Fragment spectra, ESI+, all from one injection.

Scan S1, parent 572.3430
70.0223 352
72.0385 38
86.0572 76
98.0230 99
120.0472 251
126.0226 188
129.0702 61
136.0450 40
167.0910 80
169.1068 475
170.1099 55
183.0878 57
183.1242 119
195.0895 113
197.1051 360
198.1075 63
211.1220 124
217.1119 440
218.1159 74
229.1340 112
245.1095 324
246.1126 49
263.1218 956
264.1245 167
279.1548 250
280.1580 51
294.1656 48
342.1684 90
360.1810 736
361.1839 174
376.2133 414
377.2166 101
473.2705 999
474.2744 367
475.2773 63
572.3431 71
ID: Low-mass fragments fit 98.0230 C4H4NO2+. Retention 194 s.

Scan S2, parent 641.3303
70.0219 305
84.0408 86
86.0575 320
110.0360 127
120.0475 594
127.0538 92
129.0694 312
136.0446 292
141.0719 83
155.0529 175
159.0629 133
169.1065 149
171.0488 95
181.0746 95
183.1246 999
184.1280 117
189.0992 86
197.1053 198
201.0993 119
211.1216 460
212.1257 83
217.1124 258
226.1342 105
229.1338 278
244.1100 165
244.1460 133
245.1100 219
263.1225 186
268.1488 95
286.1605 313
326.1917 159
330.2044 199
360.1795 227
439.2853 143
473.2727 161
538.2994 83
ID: Low-mass fragments fit 127.0538 C10H7+. Retention 195 s.

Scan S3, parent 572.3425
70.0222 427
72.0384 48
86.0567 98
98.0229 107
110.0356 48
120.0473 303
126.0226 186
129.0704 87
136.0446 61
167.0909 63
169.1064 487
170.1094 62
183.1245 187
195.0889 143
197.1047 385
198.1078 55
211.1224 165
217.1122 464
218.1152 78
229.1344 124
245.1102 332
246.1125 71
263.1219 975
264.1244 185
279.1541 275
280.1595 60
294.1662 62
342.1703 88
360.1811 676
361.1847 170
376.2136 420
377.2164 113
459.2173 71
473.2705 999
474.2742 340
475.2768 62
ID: Low-mass fragments fit 98.0229 C4H4NO2+. Retention 195 s.

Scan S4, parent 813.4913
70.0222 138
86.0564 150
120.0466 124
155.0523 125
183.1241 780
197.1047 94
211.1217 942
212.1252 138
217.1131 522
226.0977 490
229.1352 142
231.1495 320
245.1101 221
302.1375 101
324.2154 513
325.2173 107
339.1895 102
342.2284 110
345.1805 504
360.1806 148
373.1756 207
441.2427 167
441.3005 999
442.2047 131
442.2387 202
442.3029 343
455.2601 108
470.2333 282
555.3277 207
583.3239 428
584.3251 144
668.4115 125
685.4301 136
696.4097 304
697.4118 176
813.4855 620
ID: No annotation. Retention 210 s.

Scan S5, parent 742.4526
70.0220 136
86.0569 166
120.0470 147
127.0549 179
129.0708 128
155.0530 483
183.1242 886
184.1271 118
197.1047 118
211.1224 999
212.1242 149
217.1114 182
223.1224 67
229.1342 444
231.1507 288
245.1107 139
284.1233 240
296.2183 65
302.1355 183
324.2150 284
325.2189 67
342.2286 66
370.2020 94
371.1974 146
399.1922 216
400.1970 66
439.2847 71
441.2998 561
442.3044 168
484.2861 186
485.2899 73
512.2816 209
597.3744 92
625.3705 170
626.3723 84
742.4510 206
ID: Low-mass fragments fit 127.0549 C10H7+. Retention 213 s.

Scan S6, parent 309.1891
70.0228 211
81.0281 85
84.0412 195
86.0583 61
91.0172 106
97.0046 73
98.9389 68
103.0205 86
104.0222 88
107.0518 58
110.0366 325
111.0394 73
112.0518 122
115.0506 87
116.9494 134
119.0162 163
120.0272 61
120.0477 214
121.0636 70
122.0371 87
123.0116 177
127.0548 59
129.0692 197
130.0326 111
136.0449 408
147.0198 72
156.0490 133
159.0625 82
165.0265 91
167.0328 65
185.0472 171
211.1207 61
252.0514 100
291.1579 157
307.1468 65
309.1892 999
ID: No annotation. Retention 232 s.

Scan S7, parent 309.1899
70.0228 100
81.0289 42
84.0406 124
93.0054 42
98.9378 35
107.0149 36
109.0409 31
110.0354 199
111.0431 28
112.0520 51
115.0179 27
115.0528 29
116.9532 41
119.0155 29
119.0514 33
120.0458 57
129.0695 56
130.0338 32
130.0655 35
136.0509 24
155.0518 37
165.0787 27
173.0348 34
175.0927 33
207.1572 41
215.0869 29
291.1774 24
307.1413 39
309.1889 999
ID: Mass differences fit H2O to 291.1774. Retention 238 s.

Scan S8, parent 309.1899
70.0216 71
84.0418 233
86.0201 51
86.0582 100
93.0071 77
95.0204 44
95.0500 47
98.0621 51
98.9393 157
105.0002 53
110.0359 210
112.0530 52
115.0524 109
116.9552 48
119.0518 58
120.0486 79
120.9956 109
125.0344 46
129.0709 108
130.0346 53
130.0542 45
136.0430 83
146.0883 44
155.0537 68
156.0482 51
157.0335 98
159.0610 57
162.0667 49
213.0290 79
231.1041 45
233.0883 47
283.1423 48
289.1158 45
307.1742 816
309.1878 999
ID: Low-mass fragments fit 125.0344 C5H5N2O2+, 95.0500 C6H7O+. Retention 239 s.

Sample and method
Source: Paenibacillus
Acquired on: impact HD
Run details: time: 96 h; medium: Nutrient Broth; material: bacterial culture extract
Study: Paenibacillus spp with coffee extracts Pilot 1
Keywords: Paenibacillus, Coffee
Repository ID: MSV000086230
